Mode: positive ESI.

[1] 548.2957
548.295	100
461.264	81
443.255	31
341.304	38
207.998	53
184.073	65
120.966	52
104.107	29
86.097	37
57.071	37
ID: Likely the lipid LPS 18:0 (C24H48NO9P, [M+Na]+). Confidence 0.88. Eluted at 178 s.
Peak assignments: 57.071: C4H9+; 86.097: C5H12N+; 104.107: C5H14NO+; 207.998: C3H8NNaO6P+; 443.255: C21H41NaO6P+ (loss of C3H7NO3); 461.264: C21H43NaO7P+ (loss of C3H5NO2); 548.295: C24H48NNaO9P+ precursor

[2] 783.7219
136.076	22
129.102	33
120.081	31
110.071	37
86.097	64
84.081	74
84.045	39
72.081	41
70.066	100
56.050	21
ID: By mass alone: 136.076 C8H10NO+, 129.102 C6H13N2O+, 120.081 C8H10N+, 110.071 C5H8N3+, 86.097 C5H12N+, 84.081 C5H10N+, 84.045 C4H6NO+, 72.081 C4H10N+, 70.066 C4H8N+. Possible markers: 136.076 (tyrosine immonium), 120.081 (phenylalanine immonium), 110.071 (histidine immonium). No formula scored well. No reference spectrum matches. Eluted at 153 s.

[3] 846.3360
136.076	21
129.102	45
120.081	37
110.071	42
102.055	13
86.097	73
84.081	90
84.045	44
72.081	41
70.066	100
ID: By mass alone: 136.076 C8H10NO+, 129.102 C6H13N2O+, 120.081 C8H10N+, 110.071 C5H8N3+, 102.055 C4H8NO2+, 86.097 C5H12N+, 84.081 C5H10N+, 84.045 C4H6NO+, 72.081 C4H10N+, 70.066 C4H8N+. Possible markers: 136.076 (tyrosine immonium), 120.081 (phenylalanine immonium), 110.071 (histidine immonium). No formula scored well. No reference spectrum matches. Eluted at 151 s.

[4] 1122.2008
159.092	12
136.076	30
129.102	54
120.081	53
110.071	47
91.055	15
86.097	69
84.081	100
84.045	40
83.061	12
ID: By mass alone: 159.092 C10H11N2+, 136.076 C8H10NO+, 129.102 C6H13N2O+, 120.081 C8H10N+, 110.071 C5H8N3+, 91.055 C7H7+, 86.097 C5H12N+, 84.081 C5H10N+, 84.045 C4H6NO+, 83.061 C4H7N2+. Possible markers: 136.076 (tyrosine immonium), 120.081 (phenylalanine immonium), 110.071 (histidine immonium). No formula scored well. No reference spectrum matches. Eluted at 152 s.

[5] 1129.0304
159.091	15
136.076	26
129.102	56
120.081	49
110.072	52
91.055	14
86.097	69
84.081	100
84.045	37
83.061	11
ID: By mass alone: 136.076 C8H10NO+, 129.102 C6H13N2O+, 120.081 C8H10N+, 110.072 C5H8N3+, 91.055 C7H7+, 86.097 C5H12N+, 84.081 C5H10N+, 84.045 C4H6NO+, 83.061 C4H7N2+. Possible markers: 136.076 (tyrosine immonium), 120.081 (phenylalanine immonium), 110.072 (histidine immonium). No formula scored well. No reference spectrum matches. Eluted at 162 s.

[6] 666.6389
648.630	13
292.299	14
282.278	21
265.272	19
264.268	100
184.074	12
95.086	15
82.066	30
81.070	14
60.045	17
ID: The ion is C42H84NO4+. Eluted at 233 s.

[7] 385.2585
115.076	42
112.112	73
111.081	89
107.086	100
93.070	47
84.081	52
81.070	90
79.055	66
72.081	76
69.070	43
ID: By mass alone: 115.076 C6H11O2+, 112.112 C7H14N+, 111.081 C7H11O+, 107.086 C8H11+, 93.070 C7H9+, 84.081 C5H10N+, 81.070 C6H9+, 79.055 C6H7+, 72.081 C4H10N+, 69.070 C5H9+. Possible markers: 84.081 (lysine or pipecolate immonium). No formula scored well. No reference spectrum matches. Eluted at 160 s.

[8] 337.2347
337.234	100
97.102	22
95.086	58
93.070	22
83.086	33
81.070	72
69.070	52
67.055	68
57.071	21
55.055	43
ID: Best ion formula, uncertain: C18H34NaO4+. Confidence 0.53. Eluted at 180 s.
Peak assignments: 55.055: C4H7+; 57.071: C4H9+; 67.055: C5H7+; 69.070: C5H9+; 81.070: C6H9+; 83.086: C6H11+; 93.070: C7H9+; 95.086: C7H11+; 97.102: C7H13+; 337.234: C18H34NaO4+ precursor

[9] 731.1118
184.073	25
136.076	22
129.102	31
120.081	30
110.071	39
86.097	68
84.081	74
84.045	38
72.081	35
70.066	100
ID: By mass alone: 136.076 C8H10NO+, 129.102 C6H13N2O+, 120.081 C8H10N+, 110.071 C5H8N3+, 86.097 C5H12N+, 84.081 C5H10N+, 84.045 C4H6NO+, 72.081 C4H10N+, 70.066 C4H8N+. Possible markers: 136.076 (tyrosine immonium), 120.081 (phenylalanine immonium), 110.071 (histidine immonium). No formula scored well. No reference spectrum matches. Eluted at 160 s.

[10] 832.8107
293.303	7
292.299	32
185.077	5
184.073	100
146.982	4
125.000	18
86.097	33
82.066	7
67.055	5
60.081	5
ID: By mass alone: 86.097 C5H12N+, 82.066 C5H8N+, 60.081 C3H10N+. No formula scored well. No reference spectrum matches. Eluted at 241 s.

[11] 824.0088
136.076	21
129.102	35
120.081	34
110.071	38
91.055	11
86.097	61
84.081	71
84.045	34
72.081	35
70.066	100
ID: By mass alone: 136.076 C8H10NO+, 129.102 C6H13N2O+, 120.081 C8H10N+, 110.071 C5H8N3+, 91.055 C7H7+, 86.097 C5H12N+, 84.081 C5H10N+, 84.045 C4H6NO+, 72.081 C4H10N+, 70.066 C4H8N+. Possible markers: 136.076 (tyrosine immonium), 120.081 (phenylalanine immonium), 110.071 (histidine immonium). No formula scored well. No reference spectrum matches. Eluted at 159 s.

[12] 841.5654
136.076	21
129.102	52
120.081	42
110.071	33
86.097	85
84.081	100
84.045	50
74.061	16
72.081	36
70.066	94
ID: By mass alone: 136.076 C8H10NO+, 129.102 C6H13N2O+, 120.081 C8H10N+, 110.071 C5H8N3+, 86.097 C5H12N+, 84.081 C5H10N+, 84.045 C4H6NO+, 74.061 C3H8NO+, 72.081 C4H10N+, 70.066 C4H8N+. Possible markers: 136.076 (tyrosine immonium), 120.081 (phenylalanine immonium), 110.071 (histidine immonium). No formula scored well. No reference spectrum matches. Eluted at 156 s.

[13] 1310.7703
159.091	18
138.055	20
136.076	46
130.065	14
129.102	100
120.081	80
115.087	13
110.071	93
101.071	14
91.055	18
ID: By mass alone: 138.055 C7H8NO2+, 136.076 C8H10NO+, 130.065 C9H8N+, 129.102 C6H13N2O+, 120.081 C8H10N+, 115.087 C5H11N2O+, 110.071 C5H8N3+, 101.071 C4H9N2O+, 91.055 C7H7+. Possible markers: 136.076 (tyrosine immonium), 120.081 (phenylalanine immonium), 110.071 (histidine immonium). No formula scored well. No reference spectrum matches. Eluted at 159 s.

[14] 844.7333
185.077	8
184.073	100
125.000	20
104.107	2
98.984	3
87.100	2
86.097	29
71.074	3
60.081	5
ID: Tentatively the lipid SM 44:1;O2 (C49H99N2O6P, [M+H]+). The selected precursor is its M+1 isotope peak. Confidence 0.58. Eluted at 243 s.

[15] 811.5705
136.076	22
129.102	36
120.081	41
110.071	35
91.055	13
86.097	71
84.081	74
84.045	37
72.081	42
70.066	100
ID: By mass alone: 136.076 C8H10NO+, 129.102 C6H13N2O+, 120.081 C8H10N+, 110.071 C5H8N3+, 91.055 C7H7+, 86.097 C5H12N+, 84.081 C5H10N+, 84.045 C4H6NO+, 72.081 C4H10N+, 70.066 C4H8N+. Possible markers: 136.076 (tyrosine immonium), 120.081 (phenylalanine immonium), 110.071 (histidine immonium). No formula scored well. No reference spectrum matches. Eluted at 157 s.

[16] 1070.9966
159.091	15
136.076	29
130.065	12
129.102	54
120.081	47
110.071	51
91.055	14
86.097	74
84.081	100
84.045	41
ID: By mass alone: 136.076 C8H10NO+, 130.065 C9H8N+, 129.102 C6H13N2O+, 120.081 C8H10N+, 110.071 C5H8N3+, 91.055 C7H7+, 86.097 C5H12N+, 84.081 C5H10N+, 84.045 C4H6NO+. Possible markers: 136.076 (tyrosine immonium), 120.081 (phenylalanine immonium), 110.071 (histidine immonium). No formula scored well. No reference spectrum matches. Eluted at 161 s.

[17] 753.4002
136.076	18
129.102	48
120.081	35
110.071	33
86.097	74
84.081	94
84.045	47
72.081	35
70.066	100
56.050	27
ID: By mass alone: 136.076 C8H10NO+, 129.102 C6H13N2O+, 120.081 C8H10N+, 110.071 C5H8N3+, 86.097 C5H12N+, 84.081 C5H10N+, 84.045 C4H6NO+, 72.081 C4H10N+, 70.066 C4H8N+. Possible markers: 136.076 (tyrosine immonium), 120.081 (phenylalanine immonium), 110.071 (histidine immonium). No formula scored well. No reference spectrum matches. Eluted at 162 s.

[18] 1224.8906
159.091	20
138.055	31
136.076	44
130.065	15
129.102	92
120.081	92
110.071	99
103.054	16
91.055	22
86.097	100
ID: By mass alone: 138.055 C7H8NO2+, 136.076 C8H10NO+, 130.065 C9H8N+, 129.102 C6H13N2O+, 120.081 C8H10N+, 110.071 C5H8N3+, 103.054 C8H7+, 91.055 C7H7+, 86.097 C5H12N+. Possible markers: 136.076 (tyrosine immonium), 130.065 (indole methylene), 120.081 (phenylalanine immonium). No formula scored well. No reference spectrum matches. Eluted at 156 s.

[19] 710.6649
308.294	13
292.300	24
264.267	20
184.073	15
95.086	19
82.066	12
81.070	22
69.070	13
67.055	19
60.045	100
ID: Tentatively the lipid Cer 44:1;O4 (C44H87NO5, [M+H]+). Confidence 0.69. Eluted at 252 s.
Peak assignments: 60.045: C2H6NO+; 67.055: C5H7+; 69.070: C5H9+; 81.070: C6H9+; 82.066: C5H8N+; 95.086: C7H11+; 184.073: C9H12O4+•; 292.300: C20H38N+

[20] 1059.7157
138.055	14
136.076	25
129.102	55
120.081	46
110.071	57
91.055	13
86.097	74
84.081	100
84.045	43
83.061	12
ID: By mass alone: 138.055 C7H8NO2+, 136.076 C8H10NO+, 129.102 C6H13N2O+, 120.081 C8H10N+, 110.071 C5H8N3+, 91.055 C7H7+, 86.097 C5H12N+, 84.081 C5H10N+, 84.045 C4H6NO+, 83.061 C4H7N2+. Possible markers: 136.076 (tyrosine immonium), 120.081 (phenylalanine immonium), 110.071 (histidine immonium). No formula scored well. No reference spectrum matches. Eluted at 157 s.

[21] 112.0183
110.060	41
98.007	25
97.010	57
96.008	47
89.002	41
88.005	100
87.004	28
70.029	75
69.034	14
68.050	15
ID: No formula scored well. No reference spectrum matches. Eluted at 154 s.

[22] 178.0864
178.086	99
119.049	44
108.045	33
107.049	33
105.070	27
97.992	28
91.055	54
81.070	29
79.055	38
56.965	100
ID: By mass alone: 108.045 C6H6NO+, 107.049 C7H7O+, 105.070 C8H9+, 91.055 C7H7+, 81.070 C6H9+, 79.055 C6H7+. Possible markers: 91.055 (benzyl or tropylium). No formula scored well. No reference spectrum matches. Eluted at 154 s.

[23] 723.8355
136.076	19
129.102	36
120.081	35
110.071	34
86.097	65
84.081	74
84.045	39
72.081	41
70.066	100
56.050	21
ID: By mass alone: 136.076 C8H10NO+, 129.102 C6H13N2O+, 120.081 C8H10N+, 110.071 C5H8N3+, 86.097 C5H12N+, 84.081 C5H10N+, 84.045 C4H6NO+, 72.081 C4H10N+, 70.066 C4H8N+. Possible markers: 136.076 (tyrosine immonium), 120.081 (phenylalanine immonium), 110.071 (histidine immonium). No formula scored well. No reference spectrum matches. Eluted at 152 s.

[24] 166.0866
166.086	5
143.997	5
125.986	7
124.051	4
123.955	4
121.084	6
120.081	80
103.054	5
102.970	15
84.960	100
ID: C9H12NO2+; most likely C9H11NO2 as [M+H]+. No structure assigned. Much of the strong signal is not assigned to this ion. Eluted at 151 s.

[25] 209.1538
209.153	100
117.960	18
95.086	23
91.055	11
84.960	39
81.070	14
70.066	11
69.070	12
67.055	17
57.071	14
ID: By mass alone: 95.086 C7H11+, 91.055 C7H7+, 81.070 C6H9+, 69.070 C5H9+, 67.055 C5H7+. Possible markers: 91.055 (benzyl or tropylium). No formula scored well. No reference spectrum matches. Eluted at 169 s.

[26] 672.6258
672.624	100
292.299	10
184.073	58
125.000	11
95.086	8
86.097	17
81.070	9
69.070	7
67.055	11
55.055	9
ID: By mass alone: 95.086 C7H11+, 86.097 C5H12N+, 81.070 C6H9+, 69.070 C5H9+, 67.055 C5H7+. No formula scored well. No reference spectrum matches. Eluted at 223 s.

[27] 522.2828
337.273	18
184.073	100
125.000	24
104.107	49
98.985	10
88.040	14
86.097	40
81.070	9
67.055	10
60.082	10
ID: Best ion formula, uncertain: C24H45NO9P+. The call may need more than this one scan. Confidence 0.52. Eluted at 177 s.
Peak assignments: 60.082: C3H10N+; 67.055: C5H7+; 81.070: C6H9+; 86.097: C5H12N+; 88.040: C3H6NO2+; 98.985: H4O4P+; 104.107: C5H14NO+; 125.000: C2H6O4P+; 184.073: C5H15NO4P+

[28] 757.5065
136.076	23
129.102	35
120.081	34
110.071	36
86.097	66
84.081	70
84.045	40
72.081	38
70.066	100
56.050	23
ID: By mass alone: 136.076 C8H10NO+, 129.102 C6H13N2O+, 120.081 C8H10N+, 110.071 C5H8N3+, 86.097 C5H12N+, 84.081 C5H10N+, 84.045 C4H6NO+, 72.081 C4H10N+, 70.066 C4H8N+. Possible markers: 136.076 (tyrosine immonium), 120.081 (phenylalanine immonium), 110.071 (histidine immonium). Tentative formulas, best first: C37H69N6O10+ 0.12. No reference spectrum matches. Eluted at 156 s.

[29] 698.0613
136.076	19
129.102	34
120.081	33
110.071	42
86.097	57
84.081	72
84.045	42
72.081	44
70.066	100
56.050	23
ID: By mass alone: 136.076 C8H10NO+, 129.102 C6H13N2O+, 120.081 C8H10N+, 110.071 C5H8N3+, 86.097 C5H12N+, 84.081 C5H10N+, 84.045 C4H6NO+, 72.081 C4H10N+, 70.066 C4H8N+. Possible markers: 136.076 (tyrosine immonium), 120.081 (phenylalanine immonium), 110.071 (histidine immonium). No formula scored well. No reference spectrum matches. Eluted at 154 s.

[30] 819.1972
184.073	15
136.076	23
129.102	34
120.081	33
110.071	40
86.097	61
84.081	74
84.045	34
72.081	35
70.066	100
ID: By mass alone: 136.076 C8H10NO+, 129.102 C6H13N2O+, 120.081 C8H10N+, 110.071 C5H8N3+, 86.097 C5H12N+, 84.081 C5H10N+, 84.045 C4H6NO+, 72.081 C4H10N+, 70.066 C4H8N+. Possible markers: 136.076 (tyrosine immonium), 120.081 (phenylalanine immonium), 110.071 (histidine immonium). No formula scored well. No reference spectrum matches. Eluted at 165 s.

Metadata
MS platform: Q Exactive Plus
Study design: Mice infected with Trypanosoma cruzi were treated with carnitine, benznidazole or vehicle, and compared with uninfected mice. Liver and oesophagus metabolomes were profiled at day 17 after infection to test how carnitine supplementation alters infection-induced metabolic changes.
This injection: run type: blank; method: C8 column, positive mode, Q Exactive Plus
Dataset: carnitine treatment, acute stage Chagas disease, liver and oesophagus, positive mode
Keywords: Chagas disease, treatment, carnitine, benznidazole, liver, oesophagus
